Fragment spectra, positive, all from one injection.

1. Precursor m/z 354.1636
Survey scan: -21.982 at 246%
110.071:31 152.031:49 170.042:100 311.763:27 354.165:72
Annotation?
Ion C14H25N3NaO6+, likely [M+Na]+ of C14H25N3O6; structure open. This scan alone may not settle the call. (p = 0.93). Retention 538 s. Energy setting: 50.

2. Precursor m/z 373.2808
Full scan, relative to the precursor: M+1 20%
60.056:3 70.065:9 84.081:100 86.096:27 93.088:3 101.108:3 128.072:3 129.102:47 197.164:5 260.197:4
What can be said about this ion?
Assigned ions: 129.102 C6H13N2O+, 84.081 C5H10N+. Tentatively Leu-Lys-Leu, CC(C)CC(N)C(=O)NC(CCCCN)C(=O)NC(CC(C)C)C(=O)O or a related isomer (C18H36N4O4, [M+H]+). Likely class: Polypeptides. (p = 0.53). Retention 538 s. Energy setting: 50.

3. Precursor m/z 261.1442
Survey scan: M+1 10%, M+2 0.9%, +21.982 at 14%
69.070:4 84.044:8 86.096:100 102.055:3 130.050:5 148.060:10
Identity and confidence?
Fragments: 148.060 C5H10NO4+, 130.050 C5H8NO3+, 86.096 C5H12N+, 84.044 C4H6NO+. [M+H]+ of C11H20N2O5; probably Leu-Glu, CC(C)CC(N)C(=O)NC(CCC(=O)O)C(=O)O or a near isomer. Likely class: Carboxylic acids and derivatives. (p = 0.88). Retention 538 s. Energy setting: 50.
Structure candidates for C11H20N2O5 [M+H]+, most likely first: Leu-Glu, CC(C)CC(N)C(=O)NC(CCC(=O)O)C(=O)O 88%; none of these 12%

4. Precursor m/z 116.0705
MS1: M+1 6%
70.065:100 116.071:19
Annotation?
Precursor loses CH2O2 to 70.065. Ion C5H10NO2+, likely [M+H]+ of C5H9NO2; structure open. Likely class: Carboxylic acids and derivatives. This scan alone may not settle the call. (p = 0.81). Retention 538 s. Energy setting: 50.
Structure candidates for C5H9NO2 [M+H]+, most likely first: Proline, O=C(O)C1CCCN1 33%; none of these 67%

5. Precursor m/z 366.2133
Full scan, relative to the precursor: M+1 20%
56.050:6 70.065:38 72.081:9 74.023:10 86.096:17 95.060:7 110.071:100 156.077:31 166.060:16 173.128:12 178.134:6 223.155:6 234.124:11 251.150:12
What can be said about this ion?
Assigned ions: 156.077 C6H10N3O2+, 110.071 C5H8N3+, 86.096 C5H12N+, 70.065 C4H8N+. Tentatively CCC(C)C(NC(=O)C1CCCN1)C(=O)NC(Cc1cnc[nH]1)C(=O)O or a related isomer (C17H27N5O4, [M+H]+). (p = 0.51). Retention 538 s. Energy setting: 50.
Structure candidates for C17H27N5O4 [M+H]+, most likely first: CCC(C)C(NC(=O)C1CCCN1)C(=O)NC(Cc1cnc[nH]1)C(=O)O 18%; CC(C)CC(NC(=O)C1CCCN1)C(=O)NC(Cc1cnc[nH]1)C(=O)O 8%; none of these 74%

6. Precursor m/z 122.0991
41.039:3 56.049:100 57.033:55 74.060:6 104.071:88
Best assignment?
Formula: undetermined. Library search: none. The spectrum may be mixed. Retention 538 s. Energy setting: 50.

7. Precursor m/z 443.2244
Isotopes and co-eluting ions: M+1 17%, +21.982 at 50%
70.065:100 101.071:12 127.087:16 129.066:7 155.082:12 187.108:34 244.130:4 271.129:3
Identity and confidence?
Fragment formulas: 187.108 C8H15N2O3+, 70.065 C4H8N+. Ion C18H31N6O7+, likely [M+H]+ of C18H30N6O7; structure open. (p = 0.84). Retention 539 s. Energy setting: 50.
Structure candidates for C18H30N6O7 [M+H]+, most likely first: CC(N)C(=O)NCC(=O)NC(C)C(=O)NCC(=O)N1CCCC1C(=O)NC(C)C(=O)O (in silico) 6%; CC(NC(=O)C1CCCN1C(=O)CNC(=O)C(C)NC(=O)C(C)NC(=O)CN)C(=O)O (in silico) 5%; none of these 89%

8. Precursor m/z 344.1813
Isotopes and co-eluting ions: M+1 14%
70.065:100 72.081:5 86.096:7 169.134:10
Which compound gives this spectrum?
Assigned ions: 169.134 C9H17N2O+, 86.096 C5H12N+, 70.065 C4H8N+. [M+H]+ of C15H25N3O6; probably Pro-Val-Glu, CC(C)C(NC(=O)C1CCCN1)C(=O)NC(CCC(=O)O)C(=O)O or a near isomer. (p = 0.73). Retention 539 s. Energy setting: 50.
Structure candidates for C15H25N3O6 [M+H]+, most likely first: Pro-Val-Glu, CC(C)C(NC(=O)C1CCCN1)C(=O)NC(CCC(=O)O)C(=O)O 73%; none of these 27%

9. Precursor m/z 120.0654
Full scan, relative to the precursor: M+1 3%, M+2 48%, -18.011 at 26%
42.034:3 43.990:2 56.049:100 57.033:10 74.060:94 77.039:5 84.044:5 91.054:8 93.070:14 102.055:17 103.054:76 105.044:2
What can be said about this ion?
Precursor loses H2O to 102.055, CH2O2 to 74.060, CH2O2 + H2O to 56.049. Fragment formulas: 102.055 C4H8NO2+, 74.060 C3H8NO+, 56.049 C3H6N+. Tentatively threonine, CC(O)C(N)C(=O)O (C4H9NO3, [M+H]+). Likely class: Carboxylic acids and derivatives. (p = 0.59). Retention 539 s. Energy setting: 50.
Structure candidates for C4H9NO3 [M+H]+, most likely first: threonine, CC(O)C(N)C(=O)O 59%; O=C(O)CNCCO 7%; none of these 34%

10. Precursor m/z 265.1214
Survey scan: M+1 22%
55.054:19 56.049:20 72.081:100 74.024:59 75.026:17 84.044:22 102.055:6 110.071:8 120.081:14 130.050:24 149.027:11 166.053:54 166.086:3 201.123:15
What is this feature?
Fragment formulas: 74.024 C2H4NO2+, 72.081 C4H10N+. Tentatively CC(C)C(N)C(=O)NC(CC[S+](C)[O-])C(=O)O or a related isomer (C10H20N2O4S, [M+H]+). Likely class: Carboxylic acids and derivatives. (p = 0.65). Retention 539 s. Energy setting: 50.
Structure candidates for C10H20N2O4S [M+H]+, most likely first: CC(C)C(N)C(=O)NC(CC[S+](C)[O-])C(=O)O 65%; none of these 35%

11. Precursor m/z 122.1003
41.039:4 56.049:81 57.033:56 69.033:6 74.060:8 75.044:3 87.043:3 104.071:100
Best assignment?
Formula: undetermined. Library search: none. The spectrum may be mixed. Retention 539 s. Energy setting: 50.

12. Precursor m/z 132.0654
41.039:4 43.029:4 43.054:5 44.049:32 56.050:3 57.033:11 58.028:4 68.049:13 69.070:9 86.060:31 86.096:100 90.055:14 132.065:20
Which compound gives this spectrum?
Precursor loses CH2O2 to 86.060. Fragments: 90.055 C3H8NO2+, 86.060 C4H8NO+, 44.049 C2H6N+. The ion is C5H10NO3+. Likely class: Carboxylic acids and derivatives. (p = 0.99) The spectrum may be mixed. Retention 539 s. Energy setting: 50.

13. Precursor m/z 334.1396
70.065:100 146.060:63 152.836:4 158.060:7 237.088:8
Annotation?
Assigned ions: 158.060 C10H8NO+, 146.060 C9H8NO+, 70.065 C4H8N+. Ion C16H20N3O5+, likely [M+H]+ of C16H19N3O5; structure open. (p = 0.87). Retention 540 s. Energy setting: 50.
Structure candidates for C16H19N3O5 [M+H]+, most likely first: O=C(O)C(CC1(O)C(=O)Nc2ccccc21)NC(=O)C1CCCN1 (in silico) 16%; none of these 84%

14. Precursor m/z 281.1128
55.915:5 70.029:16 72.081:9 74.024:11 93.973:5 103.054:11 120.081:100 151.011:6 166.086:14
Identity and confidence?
Main product ions: 120.081 C8H10N+, 70.029 C3H4NO+. [M+H]+ of C13H16N2O5; probably Asp-Phe, NC(CC(=O)O)C(=O)NC(Cc1ccccc1)C(=O)O or a near isomer. (p = 0.74). Retention 540 s. Energy setting: 50.
Structure candidates for C13H16N2O5 [M+H]+, most likely first: beta-aspartyl-phenylalanine, NC(CC(=O)NC(Cc1ccccc1)C(=O)O)C(=O)O 12%; Asp-Phe, NC(CC(=O)O)C(=O)NC(Cc1ccccc1)C(=O)O 9%; none of these 79%

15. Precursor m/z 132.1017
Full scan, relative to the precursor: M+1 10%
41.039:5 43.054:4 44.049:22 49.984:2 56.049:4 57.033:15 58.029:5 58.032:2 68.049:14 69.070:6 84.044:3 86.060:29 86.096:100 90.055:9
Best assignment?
Precursor loses CH2O2 to 86.096, C2H6O to 86.060. Fragments: 86.096 C5H12N+, 86.060 C4H8NO+, 57.033 C3H5O+, 44.049 C2H6N+. [M+H]+ of C6H13NO2; probably Leucine, CC(C)CC(N)C(=O)O or a near isomer. (p = 0.79). Retention 540 s. Energy setting: 50.
Structure candidates for C6H13NO2 [M+H]+, most likely first: Leucine, CC(C)CC(N)C(=O)O 42%; none of these 58%

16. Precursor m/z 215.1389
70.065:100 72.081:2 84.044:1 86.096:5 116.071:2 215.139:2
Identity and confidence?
[M+H]+ of C10H18N2O3; probably H-Pro-Val-OH, CC(C)C(NC(=O)C1CCCN1)C(=O)O or a near isomer. Likely class: Carboxylic acids and derivatives. (p = 0.78). Retention 540 s. Energy setting: 50.
Structure candidates for C10H18N2O3 [M+H]+, most likely first: H-Pro-Val-OH, CC(C)C(NC(=O)C1CCCN1)C(=O)O 78%; none of these 22%

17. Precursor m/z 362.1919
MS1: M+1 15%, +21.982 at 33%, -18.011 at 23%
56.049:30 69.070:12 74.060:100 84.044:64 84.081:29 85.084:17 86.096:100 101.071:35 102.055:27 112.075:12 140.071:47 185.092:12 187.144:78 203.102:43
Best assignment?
Fragments: 86.096 C5H12N+, 74.060 C3H8NO+. Tentatively Thr-Glu-Ile, CCC(C)C(NC(=O)C(CCC(=O)O)NC(=O)C(N)C(C)O)C(=O)O or a related isomer (C15H27N3O7, [M+H]+). (p = 0.51). Retention 541 s. Energy setting: 50.
Structure candidates for C15H27N3O7 [M+H]+, most likely first: Thr-Glu-Ile, CCC(C)C(NC(=O)C(CCC(=O)O)NC(=O)C(N)C(C)O)C(=O)O 17%; Thr-Ile-Glu, CCC(C)C(NC(=O)C(N)C(C)O)C(=O)NC(CCC(=O)O)C(=O)O 3%; none of these 80%

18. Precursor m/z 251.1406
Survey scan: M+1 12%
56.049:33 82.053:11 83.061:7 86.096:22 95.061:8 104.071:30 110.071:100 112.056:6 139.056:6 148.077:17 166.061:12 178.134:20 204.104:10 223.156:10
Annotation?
Small ions: 104.071 C4H10NO2+, 86.096 C5H12N+, 56.049 C3H6N+. Formula: undetermined. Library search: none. Retention 541 s. Energy setting: 50.

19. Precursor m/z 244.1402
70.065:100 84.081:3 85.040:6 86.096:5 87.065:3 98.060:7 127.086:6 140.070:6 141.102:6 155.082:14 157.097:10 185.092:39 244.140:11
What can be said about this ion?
Fragments: 185.092 C8H13N2O3+, 155.082 C7H11N2O2+, 70.065 C4H8N+. Ion C9H18N5O3+, likely [M+H]+ of C9H17N5O3; structure open. Likely class: Carboxylic acids and derivatives. (p = 0.75). Retention 541 s. Energy setting: 50.

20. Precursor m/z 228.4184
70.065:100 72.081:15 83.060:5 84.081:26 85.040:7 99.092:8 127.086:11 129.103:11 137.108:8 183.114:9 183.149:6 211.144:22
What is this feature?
Formula: undetermined. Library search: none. The spectrum may be mixed. Retention 541 s. Energy setting: 50.

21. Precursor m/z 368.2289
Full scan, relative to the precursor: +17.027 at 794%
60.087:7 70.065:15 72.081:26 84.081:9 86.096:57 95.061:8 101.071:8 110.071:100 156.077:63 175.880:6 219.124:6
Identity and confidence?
Ion C17H30N5O4+, likely [M+H]+ of C17H29N5O4; structure open. Likely class: Polypeptides. (p = 0.98). Retention 541 s. Energy setting: 50.
Structure candidates for C17H29N5O4 [M+H]+, most likely first: CCC(C)C(N)C(=O)NC(C(=O)NC(Cc1cnc[nH]1)C(=O)O)C(C)C 30%; CC(C)CC(N)C(=O)NC(C(=O)NC(Cc1cnc[nH]1)C(=O)O)C(C)C 3%; none of these 67%

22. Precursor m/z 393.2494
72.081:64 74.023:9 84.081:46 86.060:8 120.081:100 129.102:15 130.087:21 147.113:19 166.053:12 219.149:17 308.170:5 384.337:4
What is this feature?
Main product ions: 130.087 C6H12NO2+, 120.081 C8H10N+, 84.081 C5H10N+, 72.081 C4H10N+. Tentatively valylphenylalanyllysine, CC(C)C(N)C(=O)NC(Cc1ccccc1)C(=O)NC(CCCCN)C(=O)O or a related isomer (C20H32N4O4, [M+H]+). Likely class: Polypeptides. (p = 0.68). Retention 542 s. Energy setting: 50.
Structure candidates for C20H32N4O4 [M+H]+, most likely first: valylphenylalanyllysine, CC(C)C(N)C(=O)NC(Cc1ccccc1)C(=O)NC(CCCCN)C(=O)O 68%; none of these 32%

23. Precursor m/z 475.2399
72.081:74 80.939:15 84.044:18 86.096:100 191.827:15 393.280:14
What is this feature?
Ion C20H35N4O9+, likely [M+H]+ of C20H34N4O9; structure open. This scan alone may not settle the call. (p = 0.93). Retention 542 s. Energy setting: 50.

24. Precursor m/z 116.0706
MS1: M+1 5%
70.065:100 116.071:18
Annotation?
Precursor loses CH2O2 to 70.065. Ion C5H10NO2+, likely [M+H]+ of C5H9NO2; structure open. Likely class: Carboxylic acids and derivatives. This scan alone may not settle the call. (p = 0.83). Retention 543 s. Energy setting: 50.
Structure candidates for C5H9NO2 [M+H]+, most likely first: Proline, O=C(O)C1CCCN1 33%; none of these 67%

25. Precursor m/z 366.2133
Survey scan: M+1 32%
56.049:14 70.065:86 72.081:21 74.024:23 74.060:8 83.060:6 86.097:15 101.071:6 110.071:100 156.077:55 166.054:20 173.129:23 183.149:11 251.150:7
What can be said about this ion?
Main product ions: 156.077 C6H10N3O2+, 110.071 C5H8N3+, 70.065 C4H8N+. Tentatively CCC(C)C(NC(=O)C1CCCN1)C(=O)NC(Cc1cnc[nH]1)C(=O)O or a related isomer (C17H27N5O4, [M+H]+). (p = 0.51). Retention 543 s. Energy setting: 50.
Structure candidates for C17H27N5O4 [M+H]+, most likely first: CCC(C)C(NC(=O)C1CCCN1)C(=O)NC(Cc1cnc[nH]1)C(=O)O 18%; CC(C)CC(NC(=O)C1CCCN1)C(=O)NC(Cc1cnc[nH]1)C(=O)O 8%; none of these 74%

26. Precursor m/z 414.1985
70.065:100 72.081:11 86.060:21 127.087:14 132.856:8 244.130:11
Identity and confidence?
Ion C17H28N5O7+, likely [M+H]+ of C17H27N5O7; structure open. Likely class: Polypeptides. This scan alone may not settle the call. (p = 0.91). Retention 543 s. Energy setting: 50.

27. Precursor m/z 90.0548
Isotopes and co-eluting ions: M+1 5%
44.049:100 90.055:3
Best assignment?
Precursor loses CH2O2 to 44.049. Ion C3H8NO2+, likely [M+H]+ of C3H7NO2; structure open. This scan alone may not settle the call. (p = 0.78). Retention 544 s. Energy setting: 50.
Structure candidates for C3H7NO2 [M+H]+, most likely first: Alanine, CC(N)C(=O)O 31%; Sarcosine, CNCC(=O)O 3%; beta-Alanine, NCCC(=O)O 3%; none of these 63%

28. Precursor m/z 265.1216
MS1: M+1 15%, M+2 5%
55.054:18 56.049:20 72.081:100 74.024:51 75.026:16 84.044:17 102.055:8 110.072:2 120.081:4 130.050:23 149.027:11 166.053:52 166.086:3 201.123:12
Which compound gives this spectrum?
Fragment formulas: 166.053 C5H12NO3S+, 130.050 C5H8NO3+, 74.024 C2H4NO2+, 72.081 C4H10N+. Tentatively CC(C)C(N)C(=O)NC(CC[S+](C)[O-])C(=O)O or a related isomer (C10H20N2O4S, [M+H]+). Likely class: Carboxylic acids and derivatives. (p = 0.65). Retention 544 s. Energy setting: 50.
Structure candidates for C10H20N2O4S [M+H]+, most likely first: CC(C)C(N)C(=O)NC(CC[S+](C)[O-])C(=O)O 65%; none of these 35%

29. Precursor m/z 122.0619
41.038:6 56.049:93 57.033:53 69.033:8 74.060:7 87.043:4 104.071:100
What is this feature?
Small ions: 74.060 C3H8NO+, 56.049 C3H6N+, 41.038 C3H5+. Formula: undetermined. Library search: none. The spectrum may be mixed. Retention 544 s. Energy setting: 50.

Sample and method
Sample origin: Escherichia coli
Mass spectrometer: Thermo Orbitrap Exploris 240
Material: culture supernatant
Dose: 4x MIC
Time: 0 h
Strain: clinical isolate
Title: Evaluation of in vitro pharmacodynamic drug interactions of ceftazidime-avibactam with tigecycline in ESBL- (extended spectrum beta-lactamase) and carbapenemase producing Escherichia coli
